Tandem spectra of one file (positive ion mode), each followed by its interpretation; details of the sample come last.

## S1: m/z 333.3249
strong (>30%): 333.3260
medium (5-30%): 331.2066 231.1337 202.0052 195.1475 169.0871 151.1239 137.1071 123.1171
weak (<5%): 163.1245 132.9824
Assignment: Ion formula C22H41N2+; adduct and structure open. A better scan would help confirm this. RT 9.2 min.

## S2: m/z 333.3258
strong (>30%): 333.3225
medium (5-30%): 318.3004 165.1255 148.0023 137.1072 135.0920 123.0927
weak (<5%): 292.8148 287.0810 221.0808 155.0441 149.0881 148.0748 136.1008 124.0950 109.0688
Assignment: Candidate ion formulas, none certain: C22H41N2+ (37% of fragment height). Small ions: 123.0927 C7H11N2+. RT 9.3 min.

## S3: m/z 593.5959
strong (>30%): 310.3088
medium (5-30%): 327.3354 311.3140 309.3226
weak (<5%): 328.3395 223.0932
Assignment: [M+H]+ of C38H76N2O2; a weak lead is CCCCCCCCCCCCCCCCCC(=O)NCCNC(=O)CCCCCCCCCCCCCCCCC or something close to it. A better scan would help confirm this. Estimated probability 0.61. RT 9.6 min.
Chance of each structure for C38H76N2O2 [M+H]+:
- CCCCCCCCCCCCCCCCCC(=O)NCCNC(=O)CCCCCCCCCCCCCCCCC: 61%
- N-(2-aminoethyl)-N-octadecanoyloctadecanamide, CCCCCCCCCCCCCCCCCC(=O)N(CCN)C(=O)CCCCCCCCCCCCCCCCC: 4%
- not listed: 35%
Fragment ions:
- 310.3088 C20H40NO+
- 327.3354 C20H43N2O+

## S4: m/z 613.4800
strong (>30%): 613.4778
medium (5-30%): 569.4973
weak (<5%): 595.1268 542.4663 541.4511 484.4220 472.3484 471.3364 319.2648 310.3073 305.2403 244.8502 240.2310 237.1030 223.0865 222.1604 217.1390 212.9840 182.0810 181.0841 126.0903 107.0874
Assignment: Best ion formula, uncertain: C37H66NaO5+. This ion alone may not settle the call. RT 9.6 min.

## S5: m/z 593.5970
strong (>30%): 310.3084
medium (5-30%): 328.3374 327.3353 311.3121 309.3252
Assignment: Ion formula C38H77N2O2+; adduct and structure open. A better scan would help confirm this. RT 9.6 min.

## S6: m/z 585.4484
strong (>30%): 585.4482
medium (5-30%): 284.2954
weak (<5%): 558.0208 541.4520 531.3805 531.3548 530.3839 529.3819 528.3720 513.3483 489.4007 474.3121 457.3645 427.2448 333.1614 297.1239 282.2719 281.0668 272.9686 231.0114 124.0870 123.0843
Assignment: Ion formula C35H62NaO5+; adduct and structure open. This ion alone may not settle the call. RT 9.7 min.

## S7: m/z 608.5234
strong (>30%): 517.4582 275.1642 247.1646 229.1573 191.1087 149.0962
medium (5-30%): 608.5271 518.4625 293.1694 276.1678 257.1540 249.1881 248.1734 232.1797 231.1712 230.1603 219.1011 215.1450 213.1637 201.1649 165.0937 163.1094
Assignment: Likely formula C37H66O5 ([M+NH4]+, ion C37H70NO5+). Estimated probability 0.78. RT 9.8 min.
Fragment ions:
- 149.0962 C10H13O+
- 191.1087 C12H15O2+
- 201.1649 C15H21+
- 213.1637 C16H21+
- 215.1450 C15H19O+
- 219.1011 C13H15O3+
- 229.1573 C16H21O+
- 257.1540 C17H21O2+
- 275.1642 C17H23O3+
- 608.5271 precursor

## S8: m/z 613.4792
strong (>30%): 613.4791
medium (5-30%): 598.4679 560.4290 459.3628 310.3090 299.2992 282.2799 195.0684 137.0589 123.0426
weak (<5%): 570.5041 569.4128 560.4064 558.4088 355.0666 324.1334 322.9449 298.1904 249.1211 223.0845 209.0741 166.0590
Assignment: Best ion formula, uncertain: C37H66NaO5+. This ion alone may not settle the call. RT 9.9 min.

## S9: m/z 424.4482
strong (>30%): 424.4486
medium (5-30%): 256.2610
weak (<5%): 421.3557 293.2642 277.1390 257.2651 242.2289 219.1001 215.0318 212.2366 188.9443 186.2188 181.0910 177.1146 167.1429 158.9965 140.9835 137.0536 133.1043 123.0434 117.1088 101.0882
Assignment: Best ion formula, uncertain: C28H58NO+. A better scan would help confirm this. RT 9.9 min.

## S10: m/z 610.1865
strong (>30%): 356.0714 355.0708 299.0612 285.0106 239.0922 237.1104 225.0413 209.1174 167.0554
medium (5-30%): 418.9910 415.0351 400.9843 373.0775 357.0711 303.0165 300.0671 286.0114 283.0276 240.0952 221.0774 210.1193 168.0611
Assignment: Reads as siloxane background ion. Estimated probability 0.95. RT 10.1 min.

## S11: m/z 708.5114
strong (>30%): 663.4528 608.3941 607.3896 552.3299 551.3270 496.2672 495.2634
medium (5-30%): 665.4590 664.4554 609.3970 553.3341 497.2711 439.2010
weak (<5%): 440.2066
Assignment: Candidate ion formulas, none certain: C37H75NO9P+ (97% of fragment height). Losses from the precursor: C2H7N to 663.4528. RT 10.2 min.

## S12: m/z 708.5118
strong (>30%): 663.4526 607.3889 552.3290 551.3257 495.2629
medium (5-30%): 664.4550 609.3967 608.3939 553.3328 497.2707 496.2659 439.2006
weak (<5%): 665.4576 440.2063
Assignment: Candidate ion formulas, none certain: C37H75NO9P+ (90% of fragment height). Losses from the precursor: C2H7N to 663.4526. RT 10.3 min.

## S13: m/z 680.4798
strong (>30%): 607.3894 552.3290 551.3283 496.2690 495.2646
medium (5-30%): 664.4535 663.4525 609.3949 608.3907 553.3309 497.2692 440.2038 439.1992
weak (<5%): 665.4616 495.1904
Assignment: Best ion formula, uncertain: C42H67NO4P+. Class: Organic phosphoric acids and derivatives. Estimated probability 0.86. RT 10.3 min.
Fragment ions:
- 495.2646 C30H40O4P+
- 551.3283 C34H48O4P+
- 607.3894 C38H56O4P+
- 663.4525 C42H64O4P+

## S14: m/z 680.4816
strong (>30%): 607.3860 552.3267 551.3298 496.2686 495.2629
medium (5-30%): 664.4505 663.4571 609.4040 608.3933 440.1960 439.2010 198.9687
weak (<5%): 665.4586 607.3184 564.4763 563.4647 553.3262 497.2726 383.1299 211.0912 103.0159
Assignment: Best ion formula, uncertain: C42H67NO4P+. Class: Organic phosphoric acids and derivatives. Estimated probability 0.86. RT 10.3 min.
Fragment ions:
- 439.2010 C26H32O4P+
- 440.1960 C25H31NO4P+
- 495.2629 C30H40O4P+
- 551.3298 C34H48O4P+
- 552.3267 C33H47NO4P+
- 608.3933 C37H55NO4P+
- 609.4040 C38H58O4P+
- 663.4571 C42H64O4P+
- 664.4505 C41H63NO4P+

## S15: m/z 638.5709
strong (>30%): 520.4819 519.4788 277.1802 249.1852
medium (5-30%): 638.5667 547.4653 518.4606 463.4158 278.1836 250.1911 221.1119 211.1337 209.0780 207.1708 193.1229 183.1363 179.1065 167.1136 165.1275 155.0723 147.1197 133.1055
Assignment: Best ion formula, uncertain: C39H76NO5+. RT 10.4 min.
Fragment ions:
- 165.1275 C11H17O+
- 179.1065 C11H15O2+
- 193.1229 C12H17O2+
- 211.1337 C12H19O3+
- 249.1852 C16H25O2+
- 277.1802 C17H25O3+
- 463.4158 C30H55O3+
- 519.4788 C34H63O3+
- 638.5667 precursor

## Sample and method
Organism: Bacillus subtilis
Instrument: maXis
Strain: EA-CB0015
Genotype: morphotype S
Title: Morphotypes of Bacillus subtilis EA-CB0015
